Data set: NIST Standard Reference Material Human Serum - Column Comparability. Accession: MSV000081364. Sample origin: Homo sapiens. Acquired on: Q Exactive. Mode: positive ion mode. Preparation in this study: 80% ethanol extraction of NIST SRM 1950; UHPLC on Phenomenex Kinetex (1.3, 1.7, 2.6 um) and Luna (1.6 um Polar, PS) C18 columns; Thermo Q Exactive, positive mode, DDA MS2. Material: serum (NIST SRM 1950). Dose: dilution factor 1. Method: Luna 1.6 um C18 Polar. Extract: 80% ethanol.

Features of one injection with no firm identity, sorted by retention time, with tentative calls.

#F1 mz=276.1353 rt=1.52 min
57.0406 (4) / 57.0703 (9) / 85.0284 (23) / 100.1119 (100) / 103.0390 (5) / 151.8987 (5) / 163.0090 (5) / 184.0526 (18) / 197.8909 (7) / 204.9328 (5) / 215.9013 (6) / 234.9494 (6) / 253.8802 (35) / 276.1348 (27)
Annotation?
Fragments with one fitting formula: 103.0390 C4H7O3+, 100.1119 C6H14N+, 85.0284 C4H5O2+, 57.0703 C4H9+.

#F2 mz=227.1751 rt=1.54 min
55.9347 (2) / 96.0806 (25) "C6H10N+" / 99.0105 (2) / 113.1068 (3) "C6H13N2+" / 114.0914 (16) "C6H12NO+" / 121.0708 (2) / 128.9505 (4) / 146.9617 (3) / 163.9399 (14) / 181.9507 (10) / 186.9570 (2) / 203.9378 (2) / 209.1654 (23) "C12H21N2O+ (loss of H2O)" / 227.1752 (100) "C12H23N2O2+ precursor"
Identity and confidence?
Best ion formula, uncertain: C12H23N2O2+. Confidence 0.69.

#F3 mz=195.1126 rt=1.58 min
58.0656 (6) "C3H8N+" / 70.0654 (41) "C4H8N+" / 71.0686 (1) / 89.0597 (3) / 98.0599 (13) "C5H8NO+ (loss of C5H7NO)" / 107.0488 (1) / 113.9639 (3) / 126.9719 (1) / 131.9741 (2) / 135.0439 (16) "C8H7O2+ (loss of C2H8N2)" / 136.0475 (3) / 149.9613 (2) / 172.9765 (1) / 195.1123 (100) "C10H15N2O2+ precursor"
Best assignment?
[M+H]+ of C10H14N2O2; a weak lead is O=C1C2CCCN2C(=O)C2CCCN12 or something close to it. Confidence 0.63.
Structure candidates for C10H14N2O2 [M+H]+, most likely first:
  O=C1C2CCCN2C(=O)C2CCCN12, p=0.63
  not listed, p=0.37

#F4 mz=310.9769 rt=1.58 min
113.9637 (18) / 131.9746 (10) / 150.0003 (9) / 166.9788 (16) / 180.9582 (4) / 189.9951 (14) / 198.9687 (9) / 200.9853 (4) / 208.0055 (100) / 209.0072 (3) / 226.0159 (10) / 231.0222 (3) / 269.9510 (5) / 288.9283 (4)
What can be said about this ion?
Probably not a sample metabolite as such: iron adduct ion, FeC10H11N2O4S+. Confidence 0.69.

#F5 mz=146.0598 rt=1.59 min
84.9597 (11) / 86.9558 (3) / 91.0541 (4) "C7H7+ (loss of C2HNO)" / 97.0076 (9) / 100.0216 (3) / 102.9701 (4) / 118.0650 (100) "C8H8N+ (loss of CO)" / 119.0684 (4) / 121.9660 (6) / 122.0191 (77) / 123.0223 (4) / 123.9644 (10) / 124.0147 (11) / 146.0600 (39) "C9H8NO+ precursor"
Identity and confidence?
The ion is C9H8NO+. Class: Indoles and derivatives. A better scan would help confirm this. Confidence 0.98.

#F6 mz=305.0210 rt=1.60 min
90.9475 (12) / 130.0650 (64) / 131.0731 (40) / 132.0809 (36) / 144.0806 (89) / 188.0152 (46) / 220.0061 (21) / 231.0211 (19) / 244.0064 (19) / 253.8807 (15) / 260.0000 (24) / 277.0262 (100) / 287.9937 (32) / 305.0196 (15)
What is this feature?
Probably not a sample metabolite as such: iron adduct ion, FeC12H13N2O4+. Confidence 0.71.

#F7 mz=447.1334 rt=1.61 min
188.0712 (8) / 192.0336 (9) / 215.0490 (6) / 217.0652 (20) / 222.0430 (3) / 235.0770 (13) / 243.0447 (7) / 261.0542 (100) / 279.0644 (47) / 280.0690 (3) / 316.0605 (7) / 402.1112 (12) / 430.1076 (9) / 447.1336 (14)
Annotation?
Neutral losses: CH3NO to 402.1112. Tentative formulas, best first: C20H23N4O6S+, score 0.31.

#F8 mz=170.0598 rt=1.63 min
72.0445 (2) / 83.0853 (1) / 88.9525 (4) / 89.0709 (3) / 106.9628 (1) / 115.0541 (11) "C9H7+ (loss of C2HNO)" / 123.9657 (1) / 124.0872 (1) / 124.9733 (1) / 142.0651 (17) "C10H8N+ (loss of CO)" / 143.0681 (1) / 146.9814 (2) / 147.9451 (1) / 170.0599 (100) "C11H8NO+ precursor"
Annotation?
[M+H-H2O]+ of C11H9NO2; a weak lead is Indoleacrylic acid, O=C(O)C=Cc1c[nH]c2ccccc12 or something close to it. Confidence 0.51.
Structure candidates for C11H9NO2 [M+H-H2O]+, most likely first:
  Indoleacrylic acid, O=C(O)C=Cc1c[nH]c2ccccc12, p=0.26
  3-amino-2-naphthoic acid, Nc1cc2ccccc2cc1C(=O)O, p=0.09
  not listed, p=0.65

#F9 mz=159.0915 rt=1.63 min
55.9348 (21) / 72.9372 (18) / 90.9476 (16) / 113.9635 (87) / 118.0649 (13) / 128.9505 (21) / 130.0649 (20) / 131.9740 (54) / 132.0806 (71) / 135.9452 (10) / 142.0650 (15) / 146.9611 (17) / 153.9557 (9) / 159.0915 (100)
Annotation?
Best ion formula, uncertain: C10H11N2+. A better scan would help confirm this. Some main peaks are unassigned, so the spectrum may be mixed.

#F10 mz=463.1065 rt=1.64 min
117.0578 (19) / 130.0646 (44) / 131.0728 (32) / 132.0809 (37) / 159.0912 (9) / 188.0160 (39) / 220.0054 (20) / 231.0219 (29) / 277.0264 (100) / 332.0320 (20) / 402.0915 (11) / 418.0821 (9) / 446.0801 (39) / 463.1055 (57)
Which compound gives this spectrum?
Neutral losses: NH3 to 446.0801. Fragments with one fitting formula: 159.0912 C10H11N2+, 132.0809 C9H10N+, 130.0646 C9H8N+. Commonly read as 130.0646 (indole methylene), though other structures fit.

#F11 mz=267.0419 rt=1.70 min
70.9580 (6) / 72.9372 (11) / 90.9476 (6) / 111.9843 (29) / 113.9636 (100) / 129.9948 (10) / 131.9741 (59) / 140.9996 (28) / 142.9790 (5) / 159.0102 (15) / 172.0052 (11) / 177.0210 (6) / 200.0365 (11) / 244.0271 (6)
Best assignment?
Probably not a sample metabolite as such: iron adduct ion, FeC10H15N2O3+. Confidence 0.91.

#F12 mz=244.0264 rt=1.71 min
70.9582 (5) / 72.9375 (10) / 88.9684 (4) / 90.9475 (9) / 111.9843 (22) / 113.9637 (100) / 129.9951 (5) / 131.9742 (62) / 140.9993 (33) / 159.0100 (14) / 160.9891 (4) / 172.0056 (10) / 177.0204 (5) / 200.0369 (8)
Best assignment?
Likely inorganic or metal-containing ion. Confidence 0.80.

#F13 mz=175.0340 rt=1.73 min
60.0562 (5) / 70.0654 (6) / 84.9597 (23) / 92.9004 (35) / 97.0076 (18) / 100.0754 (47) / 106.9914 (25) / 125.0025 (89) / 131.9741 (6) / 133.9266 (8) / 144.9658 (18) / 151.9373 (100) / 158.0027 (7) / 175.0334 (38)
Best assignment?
No annotation.

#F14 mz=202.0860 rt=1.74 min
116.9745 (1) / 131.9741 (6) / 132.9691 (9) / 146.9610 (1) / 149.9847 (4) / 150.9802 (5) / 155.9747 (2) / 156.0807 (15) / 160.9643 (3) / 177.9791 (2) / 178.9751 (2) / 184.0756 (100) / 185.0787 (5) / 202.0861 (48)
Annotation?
Neutral losses: H2O to 184.0756, CH2O2 to 156.0807. Tentative formulas, best first: C12H12NO2+, score 0.92. The first would be C12H11NO2 as [M+H]+. Under C12H12NO2+: peaks explained: 184.0756 C12H10NO+, 156.0807 C11H10N+.

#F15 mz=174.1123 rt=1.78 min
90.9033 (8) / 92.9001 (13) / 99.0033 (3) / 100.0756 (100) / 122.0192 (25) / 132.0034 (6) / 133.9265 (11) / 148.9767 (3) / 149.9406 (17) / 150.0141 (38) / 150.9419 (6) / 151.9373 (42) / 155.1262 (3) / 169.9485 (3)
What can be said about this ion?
C8H16NO3+; most likely C8H15NO3 as [M+H]+. No structure assigned. Some main peaks are unassigned, so the spectrum may be mixed.

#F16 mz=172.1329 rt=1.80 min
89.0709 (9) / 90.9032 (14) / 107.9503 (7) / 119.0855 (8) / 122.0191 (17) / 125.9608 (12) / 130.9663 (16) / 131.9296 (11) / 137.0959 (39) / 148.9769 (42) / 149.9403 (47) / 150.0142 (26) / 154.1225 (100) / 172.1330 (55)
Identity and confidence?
The ion is C9H18NO2+. A better scan would help confirm this.

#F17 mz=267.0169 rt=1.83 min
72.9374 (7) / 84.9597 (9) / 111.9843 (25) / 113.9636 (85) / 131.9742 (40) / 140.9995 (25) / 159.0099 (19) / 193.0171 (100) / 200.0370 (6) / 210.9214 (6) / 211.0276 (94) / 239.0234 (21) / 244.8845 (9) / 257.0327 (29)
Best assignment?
Neutral losses: CO to 239.0234, C2H2O3 to 193.0171.

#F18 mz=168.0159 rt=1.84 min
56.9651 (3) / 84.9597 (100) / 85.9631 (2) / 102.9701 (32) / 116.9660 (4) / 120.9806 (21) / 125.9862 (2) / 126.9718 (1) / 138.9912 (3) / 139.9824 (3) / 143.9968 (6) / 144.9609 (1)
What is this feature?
Likely inorganic or metal-containing ion. Confidence 0.80.

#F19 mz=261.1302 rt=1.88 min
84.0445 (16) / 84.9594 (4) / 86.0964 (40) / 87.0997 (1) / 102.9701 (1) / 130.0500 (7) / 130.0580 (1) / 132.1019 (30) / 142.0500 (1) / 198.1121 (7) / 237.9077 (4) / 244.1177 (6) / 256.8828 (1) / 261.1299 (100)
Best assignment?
Fragments with one fitting formula: 132.1019 C6H14NO2+, 86.0964 C5H12N+. Commonly read as 86.0964 (leucine or isoleucine immonium), though other structures fit.

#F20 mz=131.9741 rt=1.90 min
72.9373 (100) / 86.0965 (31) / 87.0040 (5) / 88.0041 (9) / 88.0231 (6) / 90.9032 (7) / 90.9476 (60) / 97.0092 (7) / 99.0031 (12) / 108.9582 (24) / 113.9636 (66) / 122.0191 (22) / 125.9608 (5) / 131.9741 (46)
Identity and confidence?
Likely inorganic or metal-containing ion. Confidence 0.80.

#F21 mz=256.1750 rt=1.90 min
84.9597 (4) / 89.0596 (100) "C4H9O2+" / 107.0703 (4) / 133.0858 (58) "C6H13O3+" / 140.0681 (5) / 151.0961 (6) "C6H15O4+" / 176.9380 (4) / 177.1121 (8) "C8H17O4+ (loss of C2H9NO2)" / 195.1223 (3) / 222.9434 (3) / 232.9279 (8) / 239.1488 (59) "C10H23O6+ (loss of NH3)" / 240.1518 (4) / 250.9380 (5)
What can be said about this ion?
Likely pentaethylene glycol, OCCOCCOCCOCCOCCO or a close isomer (C10H22O6, [M+NH4]+). Class: Organooxygen compounds. Confidence 0.74.
Structure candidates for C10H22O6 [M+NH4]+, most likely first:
  pentaethylene glycol, OCCOCCOCCOCCOCCO, p=0.45
  not listed, p=0.55

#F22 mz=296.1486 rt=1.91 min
55.9888 (5) / 56.9463 (5) / 60.0811 (10) "C3H10N+" / 83.9373 (6) / 85.0284 (100) "C4H5O2+" / 107.0487 (10) "C7H7O+" / 199.9709 (6) / 211.2294 (7) / 216.8914 (7) / 232.9284 (10) / 244.8855 (11) / 250.9386 (24) / 272.8806 (13) / 296.1493 (42) "C15H22NO5+ precursor"
What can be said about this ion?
Best ion formula, uncertain: C15H22NO5+. Confidence 0.67.
Structure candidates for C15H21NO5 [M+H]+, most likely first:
  4-hydroxyphenylacetoylcarnitine, C[N+](C)(C)CC(CC(=O)[O-])OC(=O)Cc1ccc(O)cc1, p=0.10
  not listed, p=0.90

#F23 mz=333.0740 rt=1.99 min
75.9007 (4) / 118.9213 (5) / 141.0117 (83) "C5H5N2OS+" / 169.0064 (100) "C6H5N2O2S+" / 175.9649 (5) "C4H2NO5S+" / 201.0325 (54) "C7H9N2O3S+" / 314.8294 (5)
Which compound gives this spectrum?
Likely COC(=O)Cc1cn(C2OC(CO)C(O)C2O)c(=S)[nH]c1=O (C12H16N2O7S, [M+H]+). Confidence 0.73.
Structure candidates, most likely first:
  COC(=O)Cc1cn(C2OC(CO)C(O)C2O)c(=S)[nH]c1=O as [M+H]+, p=0.73
  COC(=O)CSc1[nH]c(=O)cc[n+]1C1OC(CO)C(O)C1O as [M+H]+, p=0.04
  not listed, p=0.23

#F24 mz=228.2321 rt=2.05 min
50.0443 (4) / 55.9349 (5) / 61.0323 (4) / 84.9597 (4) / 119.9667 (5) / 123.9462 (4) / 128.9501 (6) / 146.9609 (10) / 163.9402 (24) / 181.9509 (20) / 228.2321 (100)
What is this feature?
Likely inorganic or metal-containing ion. Confidence 0.80.

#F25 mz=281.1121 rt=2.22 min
70.0291 (25) "C3H4NO+" / 74.0239 (9) "C2H4NO2+" / 113.0455 (6) / 120.0806 (100) "C8H10N+" / 138.8644 (7) / 166.0861 (51) "C9H12NO2+" / 215.2425 (7) / 235.1078 (42) "C12H15N2O3+ (loss of CH2O2)"
What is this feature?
[M+H]+ of C13H16N2O5; a weak lead is beta-aspartyl-phenylalanine, NC(CC(=O)NC(Cc1ccccc1)C(=O)O)C(=O)O or something close to it. Confidence 0.53.
Structure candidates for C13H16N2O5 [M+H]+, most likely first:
  beta-aspartyl-phenylalanine, NC(CC(=O)NC(Cc1ccccc1)C(=O)O)C(=O)O, p=0.36
  Asp-Phe, NC(CC(=O)O)C(=O)NC(Cc1ccccc1)C(=O)O, p=0.05
  not listed, p=0.59

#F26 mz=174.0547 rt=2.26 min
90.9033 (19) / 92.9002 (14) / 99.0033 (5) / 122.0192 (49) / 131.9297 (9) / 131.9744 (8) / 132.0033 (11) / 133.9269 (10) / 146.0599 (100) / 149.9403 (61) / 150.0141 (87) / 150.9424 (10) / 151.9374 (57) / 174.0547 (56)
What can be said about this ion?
Best ion formula, uncertain: C10H8NO2+. The call may need more than this one scan. Some main peaks are unassigned, so the spectrum may be mixed.

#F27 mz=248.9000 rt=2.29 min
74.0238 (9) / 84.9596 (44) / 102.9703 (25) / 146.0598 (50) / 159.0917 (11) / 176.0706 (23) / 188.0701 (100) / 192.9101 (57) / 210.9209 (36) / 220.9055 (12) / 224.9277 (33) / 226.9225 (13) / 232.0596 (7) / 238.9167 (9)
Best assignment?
Likely inorganic or metal-containing ion. Confidence 0.80.

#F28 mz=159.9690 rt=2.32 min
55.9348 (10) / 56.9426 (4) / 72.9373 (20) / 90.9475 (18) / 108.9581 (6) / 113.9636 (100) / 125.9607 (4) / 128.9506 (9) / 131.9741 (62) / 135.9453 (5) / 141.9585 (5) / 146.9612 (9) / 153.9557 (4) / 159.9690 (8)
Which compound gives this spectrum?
Likely inorganic or metal-containing ion. Confidence 0.80.

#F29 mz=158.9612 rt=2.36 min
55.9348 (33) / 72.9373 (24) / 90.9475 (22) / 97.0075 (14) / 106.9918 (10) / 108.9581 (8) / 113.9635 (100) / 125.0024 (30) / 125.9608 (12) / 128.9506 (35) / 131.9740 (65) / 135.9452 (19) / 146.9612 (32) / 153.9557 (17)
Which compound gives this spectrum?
Likely inorganic or metal-containing ion. Confidence 0.80.
